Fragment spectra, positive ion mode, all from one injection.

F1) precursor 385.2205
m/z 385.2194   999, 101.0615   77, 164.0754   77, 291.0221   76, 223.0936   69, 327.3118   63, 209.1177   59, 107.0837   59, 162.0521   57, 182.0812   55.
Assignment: Tentative composition C20H33O7+. Another ion of the same compound would help confirm this. Eluted at 4.0 min.

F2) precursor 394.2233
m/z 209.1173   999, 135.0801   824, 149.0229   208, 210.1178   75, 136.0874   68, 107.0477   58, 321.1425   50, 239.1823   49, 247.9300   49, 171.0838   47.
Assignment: [M+NH4]+ of C21H28O6, probably Bisphenol A bis(2,3-dihydroxypropyl) ether, CC(C)(c1ccc(OCC(O)CO)cc1)c1ccc(OCC(O)CO)cc1. Class: Benzene and substituted derivatives. Eluted at 4.0 min.
Candidates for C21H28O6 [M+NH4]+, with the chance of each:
- Bisphenol A bis(2,3-dihydroxypropyl) ether, CC(C)(c1ccc(OCC(O)CO)cc1)c1ccc(OCC(O)CO)cc1 (0.86)
- other (0.14)
Assigned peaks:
- 135.0801: C9H11O+
- 149.0229: C8H5O3+
- 209.1173: C12H17O3+ (piece *C(C)(C)c1ccc(OCC(O)CO)cc1)

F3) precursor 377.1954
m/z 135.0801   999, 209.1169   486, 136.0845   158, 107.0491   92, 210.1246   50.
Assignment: [M+H]+ of C21H28O6, probably Bisphenol A bis(2,3-dihydroxypropyl) ether, CC(C)(c1ccc(OCC(O)CO)cc1)c1ccc(OCC(O)CO)cc1. Class: Benzene and substituted derivatives. Eluted at 4.0 min.
Candidates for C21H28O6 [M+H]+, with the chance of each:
- Bisphenol A bis(2,3-dihydroxypropyl) ether, CC(C)(c1ccc(OCC(O)CO)cc1)c1ccc(OCC(O)CO)cc1 (0.83)
- other (0.17)
Assigned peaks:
- 107.0491: C7H7O+
- 135.0801: C9H11O+
- 209.1169: C12H17O3+ (piece *C(C)(C)c1ccc(OCC(O)CO)cc1)

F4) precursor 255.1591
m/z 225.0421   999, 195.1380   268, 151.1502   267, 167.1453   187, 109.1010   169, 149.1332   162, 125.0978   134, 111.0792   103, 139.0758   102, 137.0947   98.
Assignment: Tentative composition C14H23O4+. Another ion of the same compound would help confirm this. Much of the strong signal is not assigned to this ion. Eluted at 4.7 min.

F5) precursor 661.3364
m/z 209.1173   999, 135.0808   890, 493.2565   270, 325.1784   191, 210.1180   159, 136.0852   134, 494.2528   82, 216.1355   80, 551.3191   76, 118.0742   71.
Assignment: [M+H]+ of C39H48O9; best candidate, uncertain: CC(C)(c1ccc(OCC(O)CO)cc1)c1ccc(OCC(O)COc2ccc(C(C)(C)c3ccc(OCC(O)CO)cc3)cc2)cc1. Class: Benzene and substituted derivatives. Eluted at 5.5 min.
Candidates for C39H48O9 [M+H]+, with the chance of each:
- CC(C)(c1ccc(OCC(O)CO)cc1)c1ccc(OCC(O)COc2ccc(C(C)(C)c3ccc(OCC(O)CO)cc3)cc2)cc1 (0.62)
- COC(O)COc1ccc(C(C)(C)c2ccc(OCC(O)COc3ccc(C(C)(C)c4ccc(OCC(O)OC)cc4)cc3)cc2)cc1 (0.11)
- other (0.27)
Assigned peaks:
- 135.0808: C9H11O+
- 209.1173: C12H17O3+
- 325.1784: C21H25O3+
- 493.2565: C30H37O6+ (loss of C9H12O3)

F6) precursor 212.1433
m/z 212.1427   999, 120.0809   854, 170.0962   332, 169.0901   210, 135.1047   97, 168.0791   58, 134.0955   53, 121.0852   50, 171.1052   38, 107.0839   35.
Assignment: [M+H]+ of C15H17N; best candidate, uncertain: N-phenyl-4-propan-2-ylaniline, CC(C)c1ccc(Nc2ccccc2)cc1. Class: Benzene and substituted derivatives. Eluted at 6.5 min.
Candidates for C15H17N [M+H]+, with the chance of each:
- N-phenyl-4-propan-2-ylaniline, CC(C)c1ccc(Nc2ccccc2)cc1 (0.66)
- other (0.34)
Assigned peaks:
- 120.0809: C8H10N+ (loss of C7H8)
- 134.0955: C9H12N+ (loss of C6H6)
- 135.1047: C9H13N+•
- 170.0962: C12H12N+ (loss of C3H6)
- 212.1427: precursor

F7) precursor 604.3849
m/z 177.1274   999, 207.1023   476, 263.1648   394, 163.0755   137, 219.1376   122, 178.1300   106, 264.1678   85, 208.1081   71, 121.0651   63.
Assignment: [M+NH4]+ of C34H50O8, probably Cc1cc(CCC(=O)OCCOCCOCCOC(=O)CCc2cc(C)c(O)c(C(C)(C)C)c2)cc(C(C)(C)C)c1O. Class: Benzene and substituted derivatives. Eluted at 6.8 min.
Candidates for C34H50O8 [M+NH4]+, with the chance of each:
- Cc1cc(CCC(=O)OCCOCCOCCOC(=O)CCc2cc(C)c(O)c(C(C)(C)C)c2)cc(C(C)(C)C)c1O (0.84)
- other (0.16)
Assigned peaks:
- 121.0651: C8H9O+
- 163.0755: C10H11O2+
- 177.1274: C12H17O+ (piece *Cc1cc(C)c(O)c(C(C)(C)C)c1)
- 207.1023: C12H15O3+
- 219.1376: C14H19O2+ (piece *C(=O)CCc1cc(C)c(O)c(C(C)(C)C)c1)
- 263.1648: C16H23O3+ (piece *CCOC(=O)CCc1cc(C)c(O)c(C(C)(C)C)c1)

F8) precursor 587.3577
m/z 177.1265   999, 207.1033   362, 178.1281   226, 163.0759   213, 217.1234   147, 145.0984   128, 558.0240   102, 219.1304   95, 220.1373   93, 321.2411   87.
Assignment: Likely Cc1cc(CCC(=O)OCCOCCOCCOC(=O)CCc2cc(C)c(O)c(C(C)(C)C)c2)cc(C(C)(C)C)c1O or a close isomer (C34H50O8, [M+H]+). Class: Benzene and substituted derivatives. Eluted at 6.9 min.
Candidates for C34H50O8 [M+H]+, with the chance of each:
- Cc1cc(CCC(=O)OCCOCCOCCOC(=O)CCc2cc(C)c(O)c(C(C)(C)C)c2)cc(C(C)(C)C)c1O (0.43)
- other (0.57)
Assigned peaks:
- 163.0759: C10H11O2+
- 177.1265: C12H17O+
- 321.2411: C20H33O3+

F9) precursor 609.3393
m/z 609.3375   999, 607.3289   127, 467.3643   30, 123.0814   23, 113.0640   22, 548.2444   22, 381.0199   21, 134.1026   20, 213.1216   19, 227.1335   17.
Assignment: Tentative composition C34H50NaO8+. Another ion of the same compound would help confirm this. Eluted at 6.9 min.

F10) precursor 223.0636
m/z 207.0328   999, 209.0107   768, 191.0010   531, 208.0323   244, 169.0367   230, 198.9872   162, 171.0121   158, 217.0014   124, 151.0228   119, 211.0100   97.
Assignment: Reads as metal adduct ion. Eluted at 7.2 min.

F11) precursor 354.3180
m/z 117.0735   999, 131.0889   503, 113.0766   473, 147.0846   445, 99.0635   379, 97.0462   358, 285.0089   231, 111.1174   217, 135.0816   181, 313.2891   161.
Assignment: Small ions: 111.1174 C8H15+. Eluted at 7.8 min.

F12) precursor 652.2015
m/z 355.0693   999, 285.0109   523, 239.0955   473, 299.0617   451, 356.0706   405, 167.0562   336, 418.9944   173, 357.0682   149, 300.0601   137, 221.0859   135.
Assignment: Reads as siloxane background ion. Eluted at 10.1 min.

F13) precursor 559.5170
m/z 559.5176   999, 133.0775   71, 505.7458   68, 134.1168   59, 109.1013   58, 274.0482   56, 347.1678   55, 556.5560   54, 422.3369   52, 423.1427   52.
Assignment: The ion is C34H68N2NaO2+. Another ion of the same compound would help confirm this. Eluted at 10.6 min.

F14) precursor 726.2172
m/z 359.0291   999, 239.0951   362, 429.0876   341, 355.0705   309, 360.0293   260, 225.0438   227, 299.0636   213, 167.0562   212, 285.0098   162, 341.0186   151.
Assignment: Reads as siloxane background ion. Eluted at 10.8 min.

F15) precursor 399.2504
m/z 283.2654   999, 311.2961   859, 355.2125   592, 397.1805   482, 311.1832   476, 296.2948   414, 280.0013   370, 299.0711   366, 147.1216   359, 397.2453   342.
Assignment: The ion is C18H40O7P+. Another ion of the same compound would help confirm this. Eluted at 11.0 min.

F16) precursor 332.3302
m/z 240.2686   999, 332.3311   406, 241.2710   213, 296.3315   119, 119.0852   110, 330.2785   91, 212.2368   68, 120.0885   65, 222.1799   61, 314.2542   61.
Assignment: [M]+ of C23H42N; a weak lead is Benzyl-dimethyl-tetradecylammonium, CCCCCCCCCCCCCC[N+](C)(C)Cc1ccccc1 or something close to it. Class: Benzene and substituted derivatives. Eluted at 11.4 min.
Candidates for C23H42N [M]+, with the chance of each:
- Benzyl-dimethyl-tetradecylammonium, CCCCCCCCCCCCCC[N+](C)(C)Cc1ccccc1 (0.57)
- other (0.43)
Assigned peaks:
- 119.0852: C9H11+
- 212.2368: C14H30N+ (loss of C9H12)
- 240.2686: C16H34N+ (loss of C7H8)
- 332.3311: precursor

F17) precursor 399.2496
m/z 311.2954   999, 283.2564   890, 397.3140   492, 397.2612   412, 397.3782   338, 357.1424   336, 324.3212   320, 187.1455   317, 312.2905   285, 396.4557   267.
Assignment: Tentative composition C18H40O7P+. Another ion of the same compound would help confirm this. Eluted at 11.4 min.

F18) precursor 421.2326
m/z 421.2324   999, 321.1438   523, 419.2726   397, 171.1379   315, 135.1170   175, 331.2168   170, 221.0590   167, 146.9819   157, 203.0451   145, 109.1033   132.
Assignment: [M+Na]+ of C18H39O7P; best candidate, uncertain: Tri(butoxyethyl)phosphate, CCCCOCCOP(=O)(OCCOCCCC)OCCOCCCC. Eluted at 11.4 min.

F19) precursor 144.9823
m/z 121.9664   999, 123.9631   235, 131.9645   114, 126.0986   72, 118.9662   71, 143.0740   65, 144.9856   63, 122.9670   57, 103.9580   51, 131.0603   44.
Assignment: Reads as inorganic or metal-containing ion. Eluted at 11.9 min.

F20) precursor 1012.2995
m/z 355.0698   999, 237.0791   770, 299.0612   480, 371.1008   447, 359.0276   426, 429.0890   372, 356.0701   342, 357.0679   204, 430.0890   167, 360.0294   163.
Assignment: Reads as siloxane background ion. Eluted at 12.0 min.

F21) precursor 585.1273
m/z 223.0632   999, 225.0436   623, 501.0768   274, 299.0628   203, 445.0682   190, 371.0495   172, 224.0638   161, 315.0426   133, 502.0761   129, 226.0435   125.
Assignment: Reads as siloxane background ion. Eluted at 12.1 min.

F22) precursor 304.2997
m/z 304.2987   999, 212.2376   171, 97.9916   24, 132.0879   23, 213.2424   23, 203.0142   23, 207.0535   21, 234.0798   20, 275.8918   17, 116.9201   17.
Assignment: [M]+ of C21H38N; a weak lead is Benzododecinium, CCCCCCCCCCCC[N+](C)(C)Cc1ccccc1 or something close to it. Class: Benzene and substituted derivatives. Eluted at 12.1 min.
Candidates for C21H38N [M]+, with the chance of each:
- Benzododecinium, CCCCCCCCCCCC[N+](C)(C)Cc1ccccc1 (0.57)
- other (0.43)
Assigned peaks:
- 212.2376: C14H30N+ (loss of C7H8)
- 304.2987: precursor

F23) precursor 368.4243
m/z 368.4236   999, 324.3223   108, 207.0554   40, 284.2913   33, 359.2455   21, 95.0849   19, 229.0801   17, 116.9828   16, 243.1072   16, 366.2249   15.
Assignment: Tentative composition C25H54N+. Eluted at 12.1 min.

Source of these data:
MS platform: maXis
Study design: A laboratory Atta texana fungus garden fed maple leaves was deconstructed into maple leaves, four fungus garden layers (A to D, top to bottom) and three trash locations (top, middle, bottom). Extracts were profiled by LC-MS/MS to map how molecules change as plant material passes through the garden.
Run type: blank
Method: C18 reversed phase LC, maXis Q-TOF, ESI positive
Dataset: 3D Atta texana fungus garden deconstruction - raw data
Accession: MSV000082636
